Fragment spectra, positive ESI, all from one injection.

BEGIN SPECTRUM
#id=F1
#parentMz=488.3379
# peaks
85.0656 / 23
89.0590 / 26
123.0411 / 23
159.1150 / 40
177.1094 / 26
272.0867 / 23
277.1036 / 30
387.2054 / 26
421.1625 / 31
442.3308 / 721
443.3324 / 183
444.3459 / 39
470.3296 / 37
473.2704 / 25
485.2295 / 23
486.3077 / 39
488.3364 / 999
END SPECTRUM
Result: Ion formula probably C29H46NO5+. Estimated probability 0.80. Retention time: 3.5 min.
Peaks:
  442.3308 = C28H44NO3+
  444.3459 = C28H46NO3+
  488.3364 = C29H46NO5+ precursor

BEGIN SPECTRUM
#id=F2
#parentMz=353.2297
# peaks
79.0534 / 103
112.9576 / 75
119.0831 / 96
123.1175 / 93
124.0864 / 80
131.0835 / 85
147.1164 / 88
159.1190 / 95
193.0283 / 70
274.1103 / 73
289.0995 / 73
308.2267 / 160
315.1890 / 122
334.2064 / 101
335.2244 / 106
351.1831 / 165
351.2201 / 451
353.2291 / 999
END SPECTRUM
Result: By mass alone: 147.1164 C11H15+, 124.0864 C6H10N3+. Retention time: 3.5 min.

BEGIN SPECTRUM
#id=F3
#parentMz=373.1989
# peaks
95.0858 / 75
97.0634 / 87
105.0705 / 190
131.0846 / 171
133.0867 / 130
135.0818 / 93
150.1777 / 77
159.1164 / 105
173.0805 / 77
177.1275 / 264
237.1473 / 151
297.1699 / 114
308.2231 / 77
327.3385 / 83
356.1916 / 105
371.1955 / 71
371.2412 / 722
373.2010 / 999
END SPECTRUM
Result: By mass alone: 173.0805 C8H13O4+, 159.1164 C12H15+. Retention time: 3.5 min.

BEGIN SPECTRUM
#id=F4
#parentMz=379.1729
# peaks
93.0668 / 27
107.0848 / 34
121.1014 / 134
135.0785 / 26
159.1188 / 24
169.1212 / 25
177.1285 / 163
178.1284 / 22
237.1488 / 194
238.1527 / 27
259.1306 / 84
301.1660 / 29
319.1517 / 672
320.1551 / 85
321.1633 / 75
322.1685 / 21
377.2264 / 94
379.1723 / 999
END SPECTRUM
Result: Likely formula C18H28O7 ([M+Na]+, ion C18H28NaO7+). Retention time: 3.5 min.

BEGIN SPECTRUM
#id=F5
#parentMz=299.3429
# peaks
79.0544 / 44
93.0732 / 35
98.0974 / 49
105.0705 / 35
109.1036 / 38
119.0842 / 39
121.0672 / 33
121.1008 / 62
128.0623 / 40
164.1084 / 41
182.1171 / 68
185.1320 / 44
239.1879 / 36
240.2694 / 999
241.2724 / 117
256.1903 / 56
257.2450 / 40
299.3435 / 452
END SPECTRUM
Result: Ion formula probably C19H43N2+. This scan alone may not settle the call. Retention time: 3.5 min.

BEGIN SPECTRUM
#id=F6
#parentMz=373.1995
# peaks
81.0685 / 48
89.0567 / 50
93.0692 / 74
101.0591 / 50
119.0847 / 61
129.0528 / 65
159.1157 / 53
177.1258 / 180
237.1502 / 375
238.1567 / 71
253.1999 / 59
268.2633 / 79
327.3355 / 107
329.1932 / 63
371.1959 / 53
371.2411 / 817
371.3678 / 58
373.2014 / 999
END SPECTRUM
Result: By mass alone: 119.0847 C9H11+, 101.0591 C5H9O2+, 93.0692 C7H9+. Retention time: 3.5 min.

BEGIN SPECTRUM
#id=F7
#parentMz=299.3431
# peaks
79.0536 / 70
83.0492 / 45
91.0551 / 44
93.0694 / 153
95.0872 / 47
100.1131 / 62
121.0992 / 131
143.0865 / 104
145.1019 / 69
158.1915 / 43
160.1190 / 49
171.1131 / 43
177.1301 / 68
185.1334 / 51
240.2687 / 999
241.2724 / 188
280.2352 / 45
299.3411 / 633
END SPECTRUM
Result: Ion formula probably C19H43N2+. This scan alone may not settle the call. Estimated probability 0.64. Retention time: 3.6 min.
Peaks:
  240.2687 = C16H34N+
  299.3411 = C19H43N2+ precursor

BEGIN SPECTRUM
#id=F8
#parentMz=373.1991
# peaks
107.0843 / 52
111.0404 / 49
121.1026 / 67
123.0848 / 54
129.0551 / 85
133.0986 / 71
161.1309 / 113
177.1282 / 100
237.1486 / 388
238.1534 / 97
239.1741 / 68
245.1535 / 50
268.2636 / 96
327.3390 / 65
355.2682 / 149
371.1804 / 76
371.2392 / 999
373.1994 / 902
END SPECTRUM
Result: Ion formula probably C20H30NaO5+. Retention time: 3.6 min.

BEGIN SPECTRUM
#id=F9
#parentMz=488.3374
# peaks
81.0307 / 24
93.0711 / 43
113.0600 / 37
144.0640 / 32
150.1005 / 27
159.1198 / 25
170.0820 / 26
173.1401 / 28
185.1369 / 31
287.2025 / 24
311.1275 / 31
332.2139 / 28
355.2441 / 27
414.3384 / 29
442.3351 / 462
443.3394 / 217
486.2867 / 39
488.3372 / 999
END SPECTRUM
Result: Ion formula probably C29H46NO5+. Retention time: 3.6 min.

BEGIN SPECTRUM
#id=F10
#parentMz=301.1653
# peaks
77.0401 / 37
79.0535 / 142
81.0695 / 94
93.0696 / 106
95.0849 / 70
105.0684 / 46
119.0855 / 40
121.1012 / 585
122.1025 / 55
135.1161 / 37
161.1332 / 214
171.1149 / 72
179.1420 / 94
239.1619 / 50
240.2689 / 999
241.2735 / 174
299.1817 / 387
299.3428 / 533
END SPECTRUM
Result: Composition C15H25O6+; not identified further. This scan alone may not settle the call. Much of the strong signal is not assigned to this ion. Retention time: 3.6 min.

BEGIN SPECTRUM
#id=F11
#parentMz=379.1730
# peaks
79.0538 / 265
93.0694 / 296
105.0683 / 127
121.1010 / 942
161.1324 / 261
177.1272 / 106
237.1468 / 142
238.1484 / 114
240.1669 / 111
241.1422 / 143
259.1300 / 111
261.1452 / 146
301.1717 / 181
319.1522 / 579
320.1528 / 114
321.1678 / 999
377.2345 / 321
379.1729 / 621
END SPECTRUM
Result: Ion formula probably C18H28NaO7+. Estimated probability 0.78. Retention time: 3.6 min.
Peaks:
  79.0538 = C6H7+
  93.0694 = C7H9+
  121.1010 = C9H13+
  161.1324 = C12H17+
  177.1272 = C12H17O+
  237.1468 = C14H21O3+
  241.1422 = C13H21O4+
  259.1300 = C14H20NaO3+
  261.1452 = C14H22NaO3+
  319.1522 = C18H23O5+
  321.1678 = C18H25O5+
  379.1729 = C18H28NaO7+ precursor

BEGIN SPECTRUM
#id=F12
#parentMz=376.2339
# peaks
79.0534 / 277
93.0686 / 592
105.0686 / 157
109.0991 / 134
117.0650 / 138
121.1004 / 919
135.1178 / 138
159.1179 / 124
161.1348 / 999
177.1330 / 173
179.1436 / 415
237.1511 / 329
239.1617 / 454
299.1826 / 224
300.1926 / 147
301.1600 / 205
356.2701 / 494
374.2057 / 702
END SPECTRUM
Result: Composition C18H34NO7+; not identified further. This scan alone may not settle the call. Retention time: 3.6 min.

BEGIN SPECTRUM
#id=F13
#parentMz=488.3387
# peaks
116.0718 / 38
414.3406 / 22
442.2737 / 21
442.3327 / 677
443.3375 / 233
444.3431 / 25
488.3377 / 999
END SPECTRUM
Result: Composition C29H46NO5+; not identified further. This scan alone may not settle the call. Retention time: 3.6 min.

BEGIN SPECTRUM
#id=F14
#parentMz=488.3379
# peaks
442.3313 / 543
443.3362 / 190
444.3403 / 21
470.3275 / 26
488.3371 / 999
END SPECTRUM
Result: Likely formula C29H45NO5 ([M+H]+, ion C29H46NO5+). Estimated probability 0.74. Retention time: 3.6 min.
Peaks:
  442.3313 = C28H44NO3+
  488.3371 = C29H46NO5+ precursor

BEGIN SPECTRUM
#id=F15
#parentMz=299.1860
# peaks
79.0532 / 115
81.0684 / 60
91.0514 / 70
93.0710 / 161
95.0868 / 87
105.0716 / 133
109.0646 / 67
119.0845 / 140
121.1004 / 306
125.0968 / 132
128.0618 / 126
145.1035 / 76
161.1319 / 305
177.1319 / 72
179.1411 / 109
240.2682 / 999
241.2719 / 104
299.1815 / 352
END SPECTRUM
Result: Composition C16H27O5+; not identified further. This scan alone may not settle the call. Retention time: 3.6 min.

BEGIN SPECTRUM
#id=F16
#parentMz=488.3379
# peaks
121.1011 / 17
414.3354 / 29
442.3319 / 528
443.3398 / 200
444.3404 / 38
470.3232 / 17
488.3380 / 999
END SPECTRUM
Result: Ion formula probably C29H46NO5+. Retention time: 3.6 min.

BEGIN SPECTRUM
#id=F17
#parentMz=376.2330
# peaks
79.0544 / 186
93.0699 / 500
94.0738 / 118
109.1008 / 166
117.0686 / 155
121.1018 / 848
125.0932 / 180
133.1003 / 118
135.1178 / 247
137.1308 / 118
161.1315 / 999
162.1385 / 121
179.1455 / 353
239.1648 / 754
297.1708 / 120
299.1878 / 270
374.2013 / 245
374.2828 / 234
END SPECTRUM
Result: Composition C18H34NO7+; not identified further. Retention time: 3.6 min.

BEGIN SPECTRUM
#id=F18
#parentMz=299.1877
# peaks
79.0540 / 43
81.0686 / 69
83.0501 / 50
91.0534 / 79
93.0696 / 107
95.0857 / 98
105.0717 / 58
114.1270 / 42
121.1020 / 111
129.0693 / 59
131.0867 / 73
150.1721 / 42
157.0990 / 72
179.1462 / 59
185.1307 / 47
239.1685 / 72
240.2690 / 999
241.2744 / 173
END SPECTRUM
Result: By mass alone: 95.0857 C7H11+, 93.0696 C7H9+. Retention time: 3.6 min.

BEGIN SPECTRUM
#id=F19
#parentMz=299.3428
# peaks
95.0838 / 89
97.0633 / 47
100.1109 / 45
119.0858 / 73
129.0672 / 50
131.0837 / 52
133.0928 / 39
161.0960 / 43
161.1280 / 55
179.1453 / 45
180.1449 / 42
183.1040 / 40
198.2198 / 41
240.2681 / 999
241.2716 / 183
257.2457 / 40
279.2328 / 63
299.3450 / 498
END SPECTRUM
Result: Likely formula C19H42N2 ([M+H]+, ion C19H43N2+). This scan alone may not settle the call. Estimated probability 0.70. Retention time: 3.7 min.
Peaks:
  100.1109 = C6H14N+
  240.2681 = C16H34N+

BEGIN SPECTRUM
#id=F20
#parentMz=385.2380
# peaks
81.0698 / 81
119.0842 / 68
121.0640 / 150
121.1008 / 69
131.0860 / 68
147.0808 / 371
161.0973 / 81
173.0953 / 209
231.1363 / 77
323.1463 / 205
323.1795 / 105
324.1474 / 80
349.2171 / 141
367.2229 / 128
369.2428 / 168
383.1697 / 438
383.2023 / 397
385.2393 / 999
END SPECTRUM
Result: By mass alone: 121.1008 C9H13+, 121.0640 C8H9O+, 81.0698 C6H9+. Retention time: 3.7 min.

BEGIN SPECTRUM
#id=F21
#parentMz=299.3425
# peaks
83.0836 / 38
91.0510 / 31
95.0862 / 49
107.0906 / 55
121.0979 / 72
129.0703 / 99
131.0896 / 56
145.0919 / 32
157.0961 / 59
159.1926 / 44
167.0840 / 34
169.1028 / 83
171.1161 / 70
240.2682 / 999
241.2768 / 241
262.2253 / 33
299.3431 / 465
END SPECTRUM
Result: Ion formula probably C19H43N2+. Estimated probability 0.55. Retention time: 3.7 min.
Peaks:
  95.0862 = C7H11+
  240.2682 = C16H34N+
  299.3431 = C19H43N2+ precursor

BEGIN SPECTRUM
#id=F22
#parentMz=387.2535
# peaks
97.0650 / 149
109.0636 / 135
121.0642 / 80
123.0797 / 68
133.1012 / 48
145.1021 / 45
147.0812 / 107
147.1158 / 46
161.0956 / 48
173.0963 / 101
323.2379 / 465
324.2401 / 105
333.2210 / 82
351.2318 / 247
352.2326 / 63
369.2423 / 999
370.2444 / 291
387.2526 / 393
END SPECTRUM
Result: [M+H]+ of C24H34O4; a weak lead is 3,12-Dioxochol-4-en-24-oic Acid, CC(CCC(=O)O)C1CCC2C3CCC4=CC(=O)CCC4(C)C3CC(=O)C12C or something close to it. Estimated probability 0.50. Retention time: 3.7 min.
Peaks:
  97.0650 = C6H9O+
  109.0636 = C7H9O+
  121.0642 = C8H9O+
  123.0797 = C8H11O+
  133.1012 = C10H13+
  147.1158 = C11H15+
  161.0956 = C11H13O+
  173.0963 = C12H13O+
  333.2210 = C24H29O+
  351.2318 = C24H31O2+
  369.2423 = C24H33O3+
  387.2526 = C24H35O4+ precursor
Candidates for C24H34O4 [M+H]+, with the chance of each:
  3,12-Dioxochol-4-en-24-oic Acid, CC(CCC(=O)O)C1CCC2C3CCC4=CC(=O)CCC4(C)C3CC(=O)C12C 0.40
  CC12CCC(=O)C=C1CCC1C2CCC2(C)C1C1CCC1C2(O)CCC(=O)O 0.03
  other 0.57

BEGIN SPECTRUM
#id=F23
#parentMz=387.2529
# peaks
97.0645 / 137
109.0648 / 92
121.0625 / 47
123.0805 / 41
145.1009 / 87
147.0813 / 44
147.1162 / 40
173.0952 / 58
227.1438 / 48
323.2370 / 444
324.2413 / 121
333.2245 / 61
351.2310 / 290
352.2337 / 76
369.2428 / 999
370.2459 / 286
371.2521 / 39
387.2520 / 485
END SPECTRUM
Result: Composition C24H35O4+; not identified further. Retention time: 3.7 min.

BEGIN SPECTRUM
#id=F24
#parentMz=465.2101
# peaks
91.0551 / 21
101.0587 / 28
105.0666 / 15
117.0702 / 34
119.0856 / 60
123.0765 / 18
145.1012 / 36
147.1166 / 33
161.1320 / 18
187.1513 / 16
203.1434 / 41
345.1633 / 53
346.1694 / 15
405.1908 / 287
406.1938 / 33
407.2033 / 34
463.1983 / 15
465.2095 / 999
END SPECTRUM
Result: Ion formula probably C22H34NaO9+. Estimated probability 0.80. Retention time: 3.7 min.
Peaks:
  101.0587 = C5H9O2+
  117.0702 = C9H9+
  119.0856 = C9H11+
  145.1012 = C11H13+
  147.1166 = C11H15+
  161.1320 = C12H17+
  203.1434 = C14H19O+
  405.1908 = C22H29O7+
  407.2033 = C20H32NaO7+
  465.2095 = C22H34NaO9+ precursor

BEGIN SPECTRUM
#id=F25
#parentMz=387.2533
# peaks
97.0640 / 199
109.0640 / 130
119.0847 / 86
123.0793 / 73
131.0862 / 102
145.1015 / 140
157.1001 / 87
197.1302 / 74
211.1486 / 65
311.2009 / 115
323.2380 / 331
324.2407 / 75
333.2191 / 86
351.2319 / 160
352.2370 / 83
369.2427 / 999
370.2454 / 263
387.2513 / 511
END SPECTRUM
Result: Likely formula C24H34O4 ([M+H]+, ion C24H35O4+). Retention time: 3.7 min.

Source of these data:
Organism or sample type: Homo sapiens
Instrument: maXis
Study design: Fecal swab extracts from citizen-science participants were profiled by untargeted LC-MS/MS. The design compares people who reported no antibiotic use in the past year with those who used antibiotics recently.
Sample metadata: extract: 90% ethanol; method: RP C18 LC-MS/MS positive, maXis qTOF; material: feces (swab extract)
Study: AMG 500 antibiotics 09222016
MassIVE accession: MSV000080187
